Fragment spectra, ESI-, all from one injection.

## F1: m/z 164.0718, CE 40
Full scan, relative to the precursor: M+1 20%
51.0071   5 | 53.9825   6 | 64.0423   5 | 72.0093   17 C2H2NO2- loss of C7H8 | 121.0296   100 C7H5O2- loss of C2H5N | 147.0454   51 C9H7O2- loss of NH3 | 164.0717   24 C9H10NO2- precursor
Interpretation: [M-H]- of C9H11NO2; best candidate, uncertain: Phenylalanine, NC(Cc1ccccc1)C(=O)O. Estimated probability 0.54. Elutes at 15.9 min.
Chance of each structure for C9H11NO2 [M-H]-: Phenylalanine, NC(Cc1ccccc1)C(=O)O: 54%; other: 46%

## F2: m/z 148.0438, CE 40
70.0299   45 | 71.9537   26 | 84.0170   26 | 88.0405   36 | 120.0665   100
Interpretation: Composition C5H10NO2S-; not identified further. Some main peaks are unassigned, so the spectrum may be mixed. Elutes at 15.9 min.

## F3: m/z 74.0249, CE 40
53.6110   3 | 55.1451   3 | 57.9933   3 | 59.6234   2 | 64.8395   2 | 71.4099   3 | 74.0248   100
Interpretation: Ion formula probably C2H4NO2-. A better scan would help confirm this. Elutes at 16.0 min.

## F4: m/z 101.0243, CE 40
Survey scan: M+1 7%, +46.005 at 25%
53.4257   9 | 55.1064   9 | 56.1458   10 | 57.0343   13 C3H5O- loss of CO2 | 59.0137   100 C2H3O2- loss of C2H2O | 73.0294   16 C3H5O2- loss of CO | 89.5505   10 | 97.2336   11
Interpretation: Composition C4H5O3-; not identified further. Estimated probability 1.00. Elutes at 16.0 min.

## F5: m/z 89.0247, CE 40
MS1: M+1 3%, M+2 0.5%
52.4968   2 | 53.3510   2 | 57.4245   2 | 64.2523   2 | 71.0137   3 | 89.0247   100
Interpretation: Composition C3H5O3-; not identified further. A better scan would help confirm this. Elutes at 16.0 min.

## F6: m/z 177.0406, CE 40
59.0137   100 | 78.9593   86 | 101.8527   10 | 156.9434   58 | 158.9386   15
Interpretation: Ion formula probably C6H9O6-. Some main peaks are unassigned, so the spectrum may be mixed. The spectrum may be mixed. Elutes at 16.1 min.

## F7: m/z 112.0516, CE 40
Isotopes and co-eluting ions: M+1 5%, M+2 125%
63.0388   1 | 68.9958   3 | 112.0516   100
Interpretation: Ion formula probably C4H6N3O-. A better scan would help confirm this. Elutes at 16.1 min.

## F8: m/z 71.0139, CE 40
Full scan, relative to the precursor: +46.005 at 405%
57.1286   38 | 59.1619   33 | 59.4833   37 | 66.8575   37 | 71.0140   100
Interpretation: Composition C3H3O2-; not identified further. May be an in-source fragment. Some main peaks are unassigned, so the spectrum may be mixed. Elutes at 16.2 min.

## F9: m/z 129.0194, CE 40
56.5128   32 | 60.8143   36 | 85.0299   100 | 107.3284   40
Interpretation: Composition C5H5O4-; not identified further. A better scan would help confirm this. The spectrum may be mixed. Elutes at 16.3 min.

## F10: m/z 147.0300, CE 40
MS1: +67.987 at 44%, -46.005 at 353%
59.0136   47 C2H3O2- loss of C3H4O3 | 61.9883   100 | 85.0298   38 C4H5O2- loss of CH2O3 | 87.0090   39 C3H3O3- loss of C2H4O2 | 129.0192   34 C5H5O4- loss of H2O | 147.0298   50 C5H7O5- precursor
Interpretation: Composition C5H7O5-; not identified further. A better scan would help confirm this. Estimated probability 0.97. Elutes at 16.5 min.

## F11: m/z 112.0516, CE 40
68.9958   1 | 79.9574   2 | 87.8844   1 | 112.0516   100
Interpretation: Ion formula probably C4H6N3O-. Elutes at 16.5 min.

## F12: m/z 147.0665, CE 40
54.0029   21 | 56.9573   22 | 59.0136   27 C2H3O2- loss of C4H8O2 | 61.9883   75 | 79.8759   22 | 85.0299   47 C4H5O2- loss of C2H6O2 | 87.0091   100 C3H3O3- loss of C3H8O | 118.8814   24 | 147.0666   34 C6H11O4- precursor
Interpretation: Ion formula probably C6H11O4-. This spectrum alone may not be enough to confirm it. Estimated probability 0.84. Elutes at 16.5 min.

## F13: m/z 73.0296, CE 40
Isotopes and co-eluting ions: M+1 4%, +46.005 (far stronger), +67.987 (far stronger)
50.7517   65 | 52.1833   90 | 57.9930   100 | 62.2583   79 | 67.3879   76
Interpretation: Ion formula probably C3H5O2-. May be an in-source fragment. Some main peaks are unassigned, so the spectrum may be mixed. Elutes at 16.6 min.

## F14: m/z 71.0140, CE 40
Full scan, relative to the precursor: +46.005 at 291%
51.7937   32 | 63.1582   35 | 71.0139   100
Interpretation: Composition C3H3O2-; not identified further. May be an in-source fragment. Elutes at 16.6 min.

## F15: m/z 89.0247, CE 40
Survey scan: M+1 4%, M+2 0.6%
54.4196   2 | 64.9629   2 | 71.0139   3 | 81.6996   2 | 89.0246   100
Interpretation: Ion formula probably C3H5O3-. A better scan would help confirm this. Elutes at 16.6 min.

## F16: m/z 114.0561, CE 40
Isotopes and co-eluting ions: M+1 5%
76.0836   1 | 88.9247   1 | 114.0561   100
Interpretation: Composition C5H8NO2-; not identified further. A better scan would help confirm this. Elutes at 16.7 min.

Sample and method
Species: Homo sapiens
MS platform: Thermo Q Exactive Plus Orbitrap
Sample: material: peripheral blood myeloid cells; clinical group: glioblastoma; treatment: PBMC; chromatography: HILIC; Water''s Xbridge amide (100 x 3mm, 3.5 um)
Dataset: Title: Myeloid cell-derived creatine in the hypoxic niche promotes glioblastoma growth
